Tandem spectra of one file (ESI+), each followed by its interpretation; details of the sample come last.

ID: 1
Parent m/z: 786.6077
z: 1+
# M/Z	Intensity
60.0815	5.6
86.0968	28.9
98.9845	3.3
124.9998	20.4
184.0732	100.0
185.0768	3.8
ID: By mass alone: 86.0968 C5H12N+, 60.0815 C3H10N+. RT = 5.5 min

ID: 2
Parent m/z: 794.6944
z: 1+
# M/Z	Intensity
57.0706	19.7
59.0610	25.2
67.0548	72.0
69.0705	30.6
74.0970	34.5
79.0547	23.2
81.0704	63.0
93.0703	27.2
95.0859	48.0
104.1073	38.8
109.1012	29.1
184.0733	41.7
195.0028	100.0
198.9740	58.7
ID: By mass alone: 104.1073 C5H14NO+, 95.0859 C7H11+, 81.0704 C6H9+, 74.0970 C4H12N+, 67.0548 C5H7+. RT = 5.5 min

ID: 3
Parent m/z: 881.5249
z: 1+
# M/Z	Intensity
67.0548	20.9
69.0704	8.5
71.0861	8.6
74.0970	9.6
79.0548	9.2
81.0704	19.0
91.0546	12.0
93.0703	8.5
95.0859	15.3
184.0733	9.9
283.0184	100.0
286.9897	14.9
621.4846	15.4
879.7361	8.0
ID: By mass alone: 95.0859 C7H11+, 91.0546 C7H7+, 81.0704 C6H9+, 74.0970 C4H12N+, 67.0548 C5H7+. RT = 5.5 min

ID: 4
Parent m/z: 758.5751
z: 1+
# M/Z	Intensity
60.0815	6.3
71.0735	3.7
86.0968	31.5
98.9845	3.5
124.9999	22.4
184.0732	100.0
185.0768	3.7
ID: By mass alone: 86.0968 C5H12N+, 60.0815 C3H10N+. RT = 5.5 min

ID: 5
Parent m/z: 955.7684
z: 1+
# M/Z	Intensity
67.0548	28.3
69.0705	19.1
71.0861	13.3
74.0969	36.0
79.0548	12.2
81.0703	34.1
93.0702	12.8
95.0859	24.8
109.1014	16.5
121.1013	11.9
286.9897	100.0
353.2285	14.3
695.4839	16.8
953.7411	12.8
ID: By mass alone: 95.0859 C7H11+, 81.0703 C6H9+, 74.0969 C4H12N+, 69.0705 C5H9+, 67.0548 C5H7+. RT = 5.5 min

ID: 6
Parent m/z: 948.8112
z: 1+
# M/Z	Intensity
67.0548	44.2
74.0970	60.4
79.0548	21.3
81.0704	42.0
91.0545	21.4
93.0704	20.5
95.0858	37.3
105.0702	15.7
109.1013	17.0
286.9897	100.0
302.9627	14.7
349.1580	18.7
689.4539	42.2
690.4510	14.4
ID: By mass alone: 95.0858 C7H11+, 91.0545 C7H7+, 81.0704 C6H9+, 74.0970 C4H12N+, 67.0548 C5H7+. RT = 5.5 min

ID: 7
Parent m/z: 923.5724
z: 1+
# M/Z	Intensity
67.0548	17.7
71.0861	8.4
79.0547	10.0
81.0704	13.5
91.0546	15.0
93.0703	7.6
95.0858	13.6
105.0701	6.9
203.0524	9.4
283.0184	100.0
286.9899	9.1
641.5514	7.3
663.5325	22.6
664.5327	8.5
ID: By mass alone: 95.0858 C7H11+, 91.0546 C7H7+, 81.0704 C6H9+, 79.0547 C6H7+, 67.0548 C5H7+. RT = 5.5 min

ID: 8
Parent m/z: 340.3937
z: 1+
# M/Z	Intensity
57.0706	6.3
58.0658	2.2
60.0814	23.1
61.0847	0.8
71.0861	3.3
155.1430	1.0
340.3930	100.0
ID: Fragments: 71.0861 C5H11+, 60.0814 C3H10N+, 58.0658 C3H8N+, 57.0706 C4H9+. Likely formula C23H50N ([M]+, ion C23H50N+). Likely class: Organonitrogen compounds. RT = 5.6 min.
Ranked candidates for C23H50N [M]+: Eicosyltrimethylammonium, CCCCCCCCCCCCCCCCCCCC[N+](C)(C)C 30%; CC(C)CCCC(C)CCCC(C)CCCC(C)CC[N+](C)(C)C 4%; not listed 66%

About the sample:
Mass spectrometer: Q Exactive Plus
Study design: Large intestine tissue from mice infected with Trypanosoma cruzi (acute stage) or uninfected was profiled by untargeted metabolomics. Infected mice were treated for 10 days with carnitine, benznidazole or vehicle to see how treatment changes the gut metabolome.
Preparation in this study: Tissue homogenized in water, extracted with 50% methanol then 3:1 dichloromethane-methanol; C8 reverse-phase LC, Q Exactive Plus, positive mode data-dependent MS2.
Sample metadata: method: C8 reverse phase, positive mode ddMS2, Q Exactive Plus; run type: standard
Dataset: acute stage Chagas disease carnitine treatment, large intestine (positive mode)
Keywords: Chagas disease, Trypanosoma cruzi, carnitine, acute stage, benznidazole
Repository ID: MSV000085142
